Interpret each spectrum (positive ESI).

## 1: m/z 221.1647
119.085:1[C9H11+] 133.101:1[C10H13+] 135.080:1[C9H11O+] 137.061:1 147.081:1[C10H11O+] 147.117:1[C11H15+] 149.024:1 151.123:4[C9H15N2+] 161.059:1 161.096:2[C11H13O+] 161.132:1[C12H17+] 175.111:2[C12H15O+] 179.106:1 185.037:1 187.054:1 191.048:1 193.101:1 193.170:4[C12H21N2+] 197.039:2 201.033:2 203.106:2 203.142:1 206.109:1 206.141:5[C12H18N2O+•] 209.038:1 211.055:2 215.049:3 221.165:100[precursor]
Annotation?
Tentative composition C13H21N2O+. Estimated probability 0.59. Observed at 674 s.

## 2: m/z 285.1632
62.999:3 98.984:7 125.000:5 160.976:8 183.117:2 191.155:4 197.096:2 211.111:2 215.143:4 219.149:3 221.165:100[C13H21N2O+] 222.969:3 239.141:3 243.136:3 253.133:7 257.097:3 257.128:4 257.154:2 267.152:11[C14H23N2OS+] 267.177:3 270.139:2
What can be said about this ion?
Tentative composition C14H25N2O2S+. Estimated probability 0.59. Observed at 675 s.

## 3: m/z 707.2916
82.887:4 98.096:5[C6H12N+] 117.878:4 157.830:4 162.213:5 167.862:5 170.896:4 175.958:5 206.043:4 241.097:9[C14H13N2O2+] 241.132:15 254.105:7 267.114:22 271.108:5[C15H15N2O3+] 285.097:5 285.124:100[C16H17N2O3+] 309.231:4[C21H29N2+] 326.089:9 339.099:23[C21H13N3O2+•] 388.131:4 399.116:11[C17H21NO10+•] 509.491:4 555.428:4 585.839:5 602.424:4 626.622:4 681.236:4 703.722:5
Which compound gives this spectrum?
Tentative composition C36H43N4O11+. Estimated probability 0.61. Observed at 757 s.

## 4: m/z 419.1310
105.033:7[C7H5O+] 109.100:2 133.100:2 135.080:2 159.044:5[C10H7O2+] 201.090:2 211.074:3 229.086:14[C14H13O3+] 257.081:6[C15H13O4+] 289.069:5 319.077:3 347.110:100[C16H20NaO7+] 419.129:21[precursor]
Annotation?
Tentative composition C19H24NaO9+. Another ion of the same compound would help confirm this. Estimated probability 0.55. Observed at 790 s.

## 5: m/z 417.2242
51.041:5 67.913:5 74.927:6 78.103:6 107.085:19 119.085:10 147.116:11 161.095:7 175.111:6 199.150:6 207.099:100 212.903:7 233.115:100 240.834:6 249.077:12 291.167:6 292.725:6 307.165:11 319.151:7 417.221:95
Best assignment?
By mass alone: 147.116 C11H15+, 119.085 C9H11+, 107.085 C8H11+. Tentative formulas, best first: C22H34NaO6+ 0.13. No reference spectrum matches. Observed at 945 s.

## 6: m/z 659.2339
149.022:17 207.064:11[C11H11O4+] 265.105:8 308.696:8 313.114:8[C12H17N4O6+] 455.203:9 456.216:7[C29H30NO4+] 485.182:35[C27H25N4O5+] 486.188:13 499.196:48 500.203:31 507.199:6[C29H31O8+] 509.213:12 510.218:9 513.213:10[C29H29N4O5+] 526.174:22[C33H24N3O4+] 527.228:44 528.233:11 537.211:65 538.219:8 541.206:11 554.212:11[C28H32N3O9+] 555.224:30[C31H31N4O6+] 557.198:15[C27H31N3O10+•] 571.224:21 572.226:100[C33H34NO8+] 581.201:33[C32H29N4O7+] 599.211:22[C32H31N4O8+]
Best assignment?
Tentative composition C34H35N4O10+. Likely class: Tetrapyrroles and derivatives. Estimated probability 0.58. Observed at 980 s.
Candidates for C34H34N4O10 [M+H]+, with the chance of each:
- Cc1c(CCC(=O)O)c2cc3[nH]c(cc4nc(cc5nc(cc1[nH]2)C(=O)C5(C)CC(=O)O)C(=O)C4(C)CC(=O)O)c(C)c3CCC(=O)O (0.38)
- CC1=C(CCC(=O)O)c2cc3[nH]c(cc4nc(cc5[nH]c(cc1n2)C(C)(CC(=O)O)C5=O)C(C)(CC(=O)O)C4=O)c(C)c3CCC(=O)O (0.08)
- CC1=C(CCC(=O)O)c2cc3[nH]c(cc4nc(cc5[nH]c(cc1n2)C(=O)C5(C)CC(=O)O)C(=O)C4(C)CC(=O)O)c(C)c3CCC(=O)O (0.04)
- not listed (0.50)

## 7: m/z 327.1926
89.059:1 95.085:2[C7H11+] 98.983:1 107.085:1[C8H11+] 109.100:1[C8H13+] 119.085:1[C9H11+] 133.085:1 143.084:1 145.101:1[C11H13+] 147.116:1[C11H15+] 157.100:1[C12H13+] 159.116:1[C12H15+] 161.131:1 171.115:1 185.131:1[C14H17+] 195.116:1 197.131:1 199.148:1[C15H19+] 211.147:1[C16H19+] 237.125:1[C15H18NaO+] 268.123:2 281.152:1 283.148:1 285.123:1 299.141:1 309.183:2 309.221:2 327.193:100[precursor]
Identity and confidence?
Tentative composition C19H28NaO3+. Estimated probability 0.59. Observed at 1020 s.

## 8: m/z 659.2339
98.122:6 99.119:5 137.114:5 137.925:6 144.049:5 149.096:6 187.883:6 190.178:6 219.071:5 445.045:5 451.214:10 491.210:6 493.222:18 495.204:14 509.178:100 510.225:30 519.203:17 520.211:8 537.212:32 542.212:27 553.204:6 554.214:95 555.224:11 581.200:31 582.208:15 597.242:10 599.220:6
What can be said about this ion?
By mass alone: 149.096 C10H13O+. Tentative formulas, best first: C34H35N4O10+ 0.09. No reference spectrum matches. Observed at 1032 s.

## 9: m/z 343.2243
107.085:1[C8H11+] 109.101:1[C8H13+] 143.085:1[C11H11+] 145.101:1[C11H13+] 161.096:1[C11H13O+] 161.134:1 237.162:1[C18H21+] 271.203:1[C17H28NaO+] 283.169:1 299.234:1[C19H32NaO+] 325.121:1 325.155:1 325.214:1[C20H30NaO2+] 343.224:100[precursor]
Best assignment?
Tentative composition C20H32NaO3+. Estimated probability 0.86. Observed at 1090 s.
Candidates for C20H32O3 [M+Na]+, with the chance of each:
- 13-Hydroxy-1(10),14-ent-halimadien-18-oic acid, C=CC(C)(O)CCC1(C)C2=CCCC(C)(C(=O)O)C2CCC1C (0.11)
- C=CC(C)(O)CCC1C(=C)CCC2C(C)(C(=O)O)CCCC12C (0.05)
- not listed (0.84)

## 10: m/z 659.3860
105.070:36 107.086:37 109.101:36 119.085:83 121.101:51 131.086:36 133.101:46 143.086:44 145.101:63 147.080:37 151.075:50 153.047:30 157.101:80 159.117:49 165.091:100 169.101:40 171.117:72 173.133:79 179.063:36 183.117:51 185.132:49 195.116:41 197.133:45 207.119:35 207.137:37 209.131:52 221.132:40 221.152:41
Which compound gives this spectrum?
By mass alone: 173.133 C13H17+, 171.117 C13H15+, 169.101 C13H13+, 165.091 C10H13O2+, 159.117 C12H15+, 157.101 C12H13+, 151.075 C9H11O2+, 145.101 C11H13+, 143.086 C11H11+, 133.101 C10H13+, 131.086 C10H11+, 121.101 C9H13+, 119.085 C9H11+, 109.101 C8H13+, 107.086 C8H11+, 105.070 C8H9+. Formula: undetermined. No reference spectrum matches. Observed at 1149 s.

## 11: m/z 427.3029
64.913:3 69.070:5[C5H9+] 83.049:6[C5H7O+] 85.101:3[C6H13+] 95.085:11[C7H11+] 101.059:11[C5H9O2+] 109.101:6[C8H13+] 111.044:7[C6H7O2+] 123.116:4[C9H15+] 129.055:19[C6H9O3+] 137.097:3 142.938:3 145.101:4[C11H13+] 147.064:5[C6H11O4+] 182.880:3 192.151:3[C13H20O+•] 249.148:3 311.354:3 395.277:4[C21H40NaO5+] 427.304:100[precursor]
What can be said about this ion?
Tentative composition C22H44NaO6+. A better scan would help confirm this. Estimated probability 0.79. Observed at 1237 s.
Candidates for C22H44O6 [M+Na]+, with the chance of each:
- 2-hexadecoxy-6-(hydroxymethyl)oxane-3,4,5-triol, CCCCCCCCCCCCCCCCOC1OC(CO)C(O)C(O)C1O (0.10)
- not listed (0.90)

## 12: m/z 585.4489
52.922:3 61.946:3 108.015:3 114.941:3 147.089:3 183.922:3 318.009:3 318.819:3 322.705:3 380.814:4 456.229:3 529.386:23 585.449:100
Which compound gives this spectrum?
The ion is C35H62NaO5+. Another ion of the same compound would help confirm this. Observed at 1318 s.

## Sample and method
Source given for the study: environmental samples
Instrument: Q Exactive
Preparation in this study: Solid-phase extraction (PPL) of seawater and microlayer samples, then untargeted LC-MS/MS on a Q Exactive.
Sample metadata: extract: solid-phase extraction (PPL); material: dissolved organic matter; setting: seaspray mesocosm
Project: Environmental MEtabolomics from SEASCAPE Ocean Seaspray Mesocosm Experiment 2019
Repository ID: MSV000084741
